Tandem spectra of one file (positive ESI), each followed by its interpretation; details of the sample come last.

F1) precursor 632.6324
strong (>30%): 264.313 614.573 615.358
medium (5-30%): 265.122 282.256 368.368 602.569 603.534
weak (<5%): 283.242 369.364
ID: Composition C42H82NO2+; not identified further. This scan alone may not settle the call. Some main peaks are unassigned, so the spectrum may be mixed. It comes off at 25.2 min.

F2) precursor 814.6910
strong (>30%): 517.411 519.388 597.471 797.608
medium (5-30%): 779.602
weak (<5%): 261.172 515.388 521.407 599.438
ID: Composition C51H92NO6+; not identified further. This scan alone may not settle the call. Some main peaks are unassigned, so the spectrum may be mixed. It comes off at 25.6 min.

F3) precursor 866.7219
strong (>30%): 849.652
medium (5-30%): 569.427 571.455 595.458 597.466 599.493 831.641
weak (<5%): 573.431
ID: Tentative composition C55H96NO6+. This scan alone may not settle the call. Some main peaks are unassigned, so the spectrum may be mixed. It comes off at 25.8 min.

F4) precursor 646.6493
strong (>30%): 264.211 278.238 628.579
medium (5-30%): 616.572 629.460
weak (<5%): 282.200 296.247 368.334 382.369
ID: Composition C43H84NO2+; not identified further. This scan alone may not settle the call. Some main peaks are unassigned, so the spectrum may be mixed. It comes off at 25.5 min.

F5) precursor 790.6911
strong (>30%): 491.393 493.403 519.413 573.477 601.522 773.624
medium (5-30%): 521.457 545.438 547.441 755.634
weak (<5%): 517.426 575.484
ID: Composition C49H92NO6+; not identified further. Some main peaks are unassigned, so the spectrum may be mixed. It comes off at 26.0 min.

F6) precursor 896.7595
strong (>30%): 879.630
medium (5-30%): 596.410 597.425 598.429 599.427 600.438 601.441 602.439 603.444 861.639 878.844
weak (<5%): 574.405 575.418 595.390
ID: Composition C57H100NO6+; not identified further. The selected precursor is its M+2 isotope peak. It comes off at 26.5 min.

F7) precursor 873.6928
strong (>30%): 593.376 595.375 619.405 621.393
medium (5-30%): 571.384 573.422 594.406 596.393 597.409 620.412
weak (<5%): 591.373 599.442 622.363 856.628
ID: Composition C55H94NaO6+; not identified further. This scan alone may not settle the call. It comes off at 26.3 min.

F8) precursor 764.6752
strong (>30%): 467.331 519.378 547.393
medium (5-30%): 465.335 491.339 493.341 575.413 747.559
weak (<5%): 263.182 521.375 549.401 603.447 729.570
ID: Tentative composition C47H90NO6+. This scan alone may not settle the call. Some main peaks are unassigned, so the spectrum may be mixed. It comes off at 26.0 min.

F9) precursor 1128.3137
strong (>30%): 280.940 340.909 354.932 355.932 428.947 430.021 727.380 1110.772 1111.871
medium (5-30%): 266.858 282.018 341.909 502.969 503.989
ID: Reads as siloxane background ion. This scan alone may not settle the call. Estimated probability 0.93. It comes off at 25.5 min.

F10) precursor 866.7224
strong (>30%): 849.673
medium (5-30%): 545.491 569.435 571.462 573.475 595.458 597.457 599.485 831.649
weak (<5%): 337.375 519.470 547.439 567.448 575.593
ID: Composition C55H96NO6+; not identified further. This scan alone may not settle the call. Some main peaks are unassigned, so the spectrum may be mixed. It comes off at 26.0 min.

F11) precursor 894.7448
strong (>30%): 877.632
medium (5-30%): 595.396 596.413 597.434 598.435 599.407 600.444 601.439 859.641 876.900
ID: Tentative composition C57H98NO6+. The selected precursor is its M+2 isotope peak. It comes off at 26.0 min.

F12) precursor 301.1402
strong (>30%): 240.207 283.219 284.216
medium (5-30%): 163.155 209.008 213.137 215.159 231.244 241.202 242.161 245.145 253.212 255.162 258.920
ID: Tentative composition C16H22NaO4+. This scan alone may not settle the call. It comes off at 26.4 min.

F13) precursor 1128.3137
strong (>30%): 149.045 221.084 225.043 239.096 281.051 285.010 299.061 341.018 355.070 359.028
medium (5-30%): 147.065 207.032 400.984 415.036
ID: Small ions: 147.065 C6H11O4+. It comes off at 25.5 min.

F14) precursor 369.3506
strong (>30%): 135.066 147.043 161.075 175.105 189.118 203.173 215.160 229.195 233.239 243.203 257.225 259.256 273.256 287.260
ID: Tentative composition C27H45+. This scan alone may not settle the call. Some main peaks are unassigned, so the spectrum may be mixed. It comes off at 25.2 min.

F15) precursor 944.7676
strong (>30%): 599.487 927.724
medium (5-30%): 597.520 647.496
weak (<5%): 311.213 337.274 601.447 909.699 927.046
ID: Tentative composition C61H102NO6+. This scan alone may not settle the call. It comes off at 26.4 min.

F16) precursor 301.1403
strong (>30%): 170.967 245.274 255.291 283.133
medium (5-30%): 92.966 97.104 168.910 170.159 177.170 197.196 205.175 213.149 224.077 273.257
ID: Tentative composition C16H22NaO4+. This scan alone may not settle the call. It comes off at 25.8 min.

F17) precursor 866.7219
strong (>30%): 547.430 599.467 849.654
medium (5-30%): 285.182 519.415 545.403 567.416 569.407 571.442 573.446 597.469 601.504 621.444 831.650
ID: Tentative composition C55H96NO6+. Some main peaks are unassigned, so the spectrum may be mixed. It comes off at 26.1 min.

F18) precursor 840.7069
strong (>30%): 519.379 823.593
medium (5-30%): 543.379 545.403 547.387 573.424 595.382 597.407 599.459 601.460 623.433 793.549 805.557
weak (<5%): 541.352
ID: Tentative composition C53H94NO6+. Some main peaks are unassigned, so the spectrum may be mixed. It comes off at 25.9 min.

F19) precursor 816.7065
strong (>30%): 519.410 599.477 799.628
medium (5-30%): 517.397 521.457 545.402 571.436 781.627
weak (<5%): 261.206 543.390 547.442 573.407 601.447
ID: Tentative composition C51H94NO6+. Some main peaks are unassigned, so the spectrum may be mixed. It comes off at 26.2 min.

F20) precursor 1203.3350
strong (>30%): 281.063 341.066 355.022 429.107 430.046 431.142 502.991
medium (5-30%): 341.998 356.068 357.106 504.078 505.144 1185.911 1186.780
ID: Reads as siloxane background ion. This scan alone may not settle the call. Estimated probability 0.93. It comes off at 25.8 min.

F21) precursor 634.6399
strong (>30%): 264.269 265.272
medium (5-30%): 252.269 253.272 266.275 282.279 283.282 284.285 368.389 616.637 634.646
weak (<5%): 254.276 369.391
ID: Tentative composition C42H82NO2+. The selected precursor is its M+2 isotope peak. It comes off at 25.3 min.

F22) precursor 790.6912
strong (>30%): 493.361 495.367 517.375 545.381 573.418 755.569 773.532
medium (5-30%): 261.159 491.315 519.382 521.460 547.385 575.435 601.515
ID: C49H92NO6+; most likely C49H88O6 as [M+NH4]+. No structure assigned. Some main peaks are unassigned, so the spectrum may be mixed. It comes off at 26.2 min.

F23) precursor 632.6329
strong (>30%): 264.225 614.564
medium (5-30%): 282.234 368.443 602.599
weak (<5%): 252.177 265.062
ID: Tentative composition C42H82NO2+. This ion alone may not settle the call. Some main peaks are unassigned, so the spectrum may be mixed. It comes off at 25.4 min.

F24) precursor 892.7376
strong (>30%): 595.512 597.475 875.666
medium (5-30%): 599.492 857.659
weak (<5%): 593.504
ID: Composition C57H98NO6+; not identified further. Some main peaks are unassigned, so the spectrum may be mixed. It comes off at 25.9 min.

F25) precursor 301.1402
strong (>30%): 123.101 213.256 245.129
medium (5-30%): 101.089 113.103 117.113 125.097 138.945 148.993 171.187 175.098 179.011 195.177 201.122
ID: Tentative composition C16H22NaO4+. This scan alone may not settle the call. It comes off at 26.3 min.

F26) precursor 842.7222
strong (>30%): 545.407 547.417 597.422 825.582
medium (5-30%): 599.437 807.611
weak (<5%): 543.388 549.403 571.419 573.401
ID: Composition C53H96NO6+; not identified further. This scan alone may not settle the call. Some main peaks are unassigned, so the spectrum may be mixed. It comes off at 26.2 min.

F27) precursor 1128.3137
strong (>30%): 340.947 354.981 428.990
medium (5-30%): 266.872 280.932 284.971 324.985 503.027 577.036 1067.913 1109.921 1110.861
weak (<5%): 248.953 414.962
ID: Reads as siloxane background ion. This scan alone may not settle the call. Estimated probability 0.93. It comes off at 25.5 min.

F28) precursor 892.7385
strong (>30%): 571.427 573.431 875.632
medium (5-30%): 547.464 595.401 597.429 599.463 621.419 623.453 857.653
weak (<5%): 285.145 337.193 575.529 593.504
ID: Tentative composition C57H98NO6+. Some main peaks are unassigned, so the spectrum may be mixed. It comes off at 26.2 min.

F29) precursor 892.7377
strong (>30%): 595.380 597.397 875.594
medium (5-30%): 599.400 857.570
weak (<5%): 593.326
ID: Tentative composition C57H98NO6+. This scan alone may not settle the call. Some main peaks are unassigned, so the spectrum may be mixed. It comes off at 26.0 min.

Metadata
Species: Homo sapiens
Mass spectrometer: LTQ Velos ETD
Material: blood plasma
Method: LC-MS/MS lipidomics positive mode
Clinical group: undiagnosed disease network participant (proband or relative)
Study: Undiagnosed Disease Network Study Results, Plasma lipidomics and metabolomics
